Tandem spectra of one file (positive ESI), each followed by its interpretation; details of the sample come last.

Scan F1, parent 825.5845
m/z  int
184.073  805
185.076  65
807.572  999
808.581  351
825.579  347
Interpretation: Likely the lipid PC 38:5;O (C46H82NO9P, [M+H]+). The selected precursor is its M+1 isotope peak. Confidence 0.78.

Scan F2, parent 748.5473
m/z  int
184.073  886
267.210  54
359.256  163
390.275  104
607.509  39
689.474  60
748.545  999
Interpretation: Tentative composition C40H79NO9P+. Confidence 0.72.
Peak assignments: m/z 184.073 C5H15NO4P+ | m/z 267.210 C20H27+ | m/z 359.256 C23H35O3+ | m/z 390.275 C20H41NO4P+ | m/z 689.474 C37H70O9P+ (C3H9N lost) | m/z 748.545 C40H79NO9P+ (precursor)

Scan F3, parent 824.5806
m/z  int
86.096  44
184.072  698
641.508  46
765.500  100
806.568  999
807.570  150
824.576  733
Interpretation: Likely the lipid PC 38:5;O (C46H82NO9P, [M+H]+). Confidence 0.88.
Peak assignments: m/z 86.096 C5H12N+ | m/z 184.072 C5H15NO4P+ | m/z 641.508 C34H74O8P+ | m/z 806.568 C46H81NO8P+ (H2O lost) | m/z 824.576 C46H83NO9P+ (precursor)

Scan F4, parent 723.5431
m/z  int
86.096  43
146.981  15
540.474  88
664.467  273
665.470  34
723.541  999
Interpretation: A weak lead: SM 34:2;O2, C39H77N2O6P, [M+Na]+. Confidence 0.54.
Peak assignments: m/z 86.096 C5H12N+ | m/z 146.981 C2H5NaO4P+ | m/z 664.467 C36H68NNaO6P+ (C3H9N lost) | m/z 723.541 C39H77N2NaO6P+ (precursor)

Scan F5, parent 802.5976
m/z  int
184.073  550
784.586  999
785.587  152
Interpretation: Likely formula C44H84NO9P ([M+H]+, ion C44H85NO9P+). Likely class: Glycerophospholipids. Confidence 0.80.
Peak assignments: m/z 184.073 C5H15NO4P+ | m/z 784.586 C44H83NO8P+ (H2O lost)

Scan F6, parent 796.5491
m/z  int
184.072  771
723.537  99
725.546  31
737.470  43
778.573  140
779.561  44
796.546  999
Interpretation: Likely the lipid PC 36:5;O (C44H78NO9P, [M+H]+). Confidence 0.76.
Peak assignments: m/z 184.072 C5H15NO4P+ | m/z 725.546 C42H78O7P+ (C2HNO2 lost) | m/z 737.470 C41H70O9P+ (C3H9N lost) | m/z 796.546 C44H79NO9P+ (precursor)

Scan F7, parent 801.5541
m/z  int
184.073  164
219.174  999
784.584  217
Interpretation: [M+NH4]+ of C48H69N3O6; best candidate, uncertain: Irganox 3114, CC(C)(C)c1cc(Cn2c(=O)n(Cc3cc(C(C)(C)C)c(O)c(C(C)(C)C)c3)c(=O)n(Cc3cc(C(C)(C)C)c(O)c(C(C)(C)C)c3)c2=O)cc(C(C)(C)C)c1O. Confidence 0.65.
Peak assignments: m/z 184.073 C9H12O4+• | m/z 219.174 C15H23O+

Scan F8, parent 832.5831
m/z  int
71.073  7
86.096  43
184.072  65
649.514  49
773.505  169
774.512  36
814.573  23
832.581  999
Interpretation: Neutral losses: H2O to 814.573. Small ions: 86.096 C5H12N+. Formula: undetermined. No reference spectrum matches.

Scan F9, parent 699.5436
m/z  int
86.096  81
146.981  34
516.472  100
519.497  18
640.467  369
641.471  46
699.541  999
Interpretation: Likely formula C37H77N2O6P ([M+Na]+, ion C37H77N2NaO6P+). Confidence 0.93.
Peak assignments: m/z 86.096 C5H12N+ | m/z 146.981 C2H5NaO4P+ | m/z 516.472 C32H63NNaO2+ | m/z 640.467 C34H68NNaO6P+ (C3H9N lost) | m/z 699.541 C37H77N2NaO6P+ (precursor)

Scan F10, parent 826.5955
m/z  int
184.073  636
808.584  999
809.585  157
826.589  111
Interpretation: Likely formula C46H84NO9P ([M+H]+, ion C46H85NO9P+). Likely class: Glycerophospholipids. Confidence 0.85.
Peak assignments: m/z 184.073 C5H15NO4P+ | m/z 808.584 C46H83NO8P+ (H2O lost) | m/z 826.589 C46H85NO9P+ (precursor)

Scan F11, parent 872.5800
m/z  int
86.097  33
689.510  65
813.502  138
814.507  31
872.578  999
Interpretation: Likely the lipid PC 40:6;O (C48H84NO9P, [M+Na]+). This ion alone may not settle the call. Confidence 0.77.
Peak assignments: m/z 86.097 C5H12N+ | m/z 813.502 C45H75NaO9P+ (C3H9N lost) | m/z 872.578 C48H84NNaO9P+ (precursor)

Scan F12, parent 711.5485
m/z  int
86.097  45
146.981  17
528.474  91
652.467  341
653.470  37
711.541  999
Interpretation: Small ions: 86.097 C5H12N+. Candidate ion formulas, none certain: C40H75N2O8+, score 0.10. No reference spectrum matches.

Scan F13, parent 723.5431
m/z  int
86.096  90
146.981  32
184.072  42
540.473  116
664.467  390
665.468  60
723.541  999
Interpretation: A weak lead: SM 34:2;O2, C39H77N2O6P, [M+Na]+. Confidence 0.53.
Peak assignments: m/z 86.096 C5H12N+ | m/z 146.981 C2H5NaO4P+ | m/z 540.473 C34H63NNaO2+ | m/z 664.467 C36H68NNaO6P+ (C3H9N lost) | m/z 723.541 C39H77N2NaO6P+ (precursor)

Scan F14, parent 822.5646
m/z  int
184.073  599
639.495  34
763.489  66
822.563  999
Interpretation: A weak lead: PC 38:6;O, C46H80NO9P, [M+H]+. Confidence 0.55.
Peak assignments: m/z 184.073 C5H15NO4P+ | m/z 763.489 C43H72O9P+ (C3H9N lost) | m/z 822.563 C46H81NO9P+ (precursor)

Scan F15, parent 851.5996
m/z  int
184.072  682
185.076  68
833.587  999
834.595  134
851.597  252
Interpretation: Likely the lipid PC 40:6;O (C48H84NO9P, [M+H]+). The selected precursor is its M+1 isotope peak. Confidence 0.80.

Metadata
Species: Homo sapiens
Instrument: 6545 Q-TOF LC/MS
Project: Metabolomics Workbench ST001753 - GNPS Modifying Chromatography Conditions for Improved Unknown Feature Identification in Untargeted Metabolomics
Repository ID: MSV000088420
